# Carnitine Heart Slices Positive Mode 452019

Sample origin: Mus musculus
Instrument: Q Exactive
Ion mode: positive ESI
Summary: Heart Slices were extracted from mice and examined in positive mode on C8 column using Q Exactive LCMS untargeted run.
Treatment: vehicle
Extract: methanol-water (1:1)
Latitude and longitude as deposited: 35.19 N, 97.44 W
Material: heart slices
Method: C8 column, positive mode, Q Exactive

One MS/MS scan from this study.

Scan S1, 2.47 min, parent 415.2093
55.019; 3 [C3H3O+] | 55.055; 4 [C4H7+] | 67.055; 8 [C5H7+] | 69.071; 3 [C5H9+] | 70.066; 3 | 71.050; 3 [C4H7O+]
71.086; 3 [C5H11+] | 79.055; 8 [C6H7+] | 81.034; 5 [C5H5O+] | 81.070; 8 [C6H9+] | 83.050; 3 [C5H7O+] | 84.081; 2
86.097; 3 | 91.055; 8 [C7H7+] | 93.070; 6 [C7H9+] | 95.049; 5 [C6H7O+] | 95.086; 4 [C7H11+] | 97.065; 2 [C6H9O+]
104.107; 2 | 105.070; 5 [C8H9+] | 107.050; 6 [C7H7O+] | 107.086; 2 [C8H11+] | 109.065; 4 [C7H9O+] | 111.045; 3 [C6H7O2+]
117.070; 3 [C9H9+] | 119.086; 3 [C9H11+] | 121.065; 3 [C8H9O+] | 131.085; 3 [C10H11+] | 135.044; 2 [C8H7O2+] | 137.059; 3 [C8H9O2+]
184.073; 3 | 397.199; 7 [C22H30NaO5+ (loss of H2O)] | 398.198; 3 | 399.216; 3 | 413.193; 33 | 415.209; 100 [C22H32NaO6+ precursor]
Ion C22H32NaO6+, likely [M+Na]+ of C22H32O6; structure open. A better scan would help confirm this. (p = 0.83)
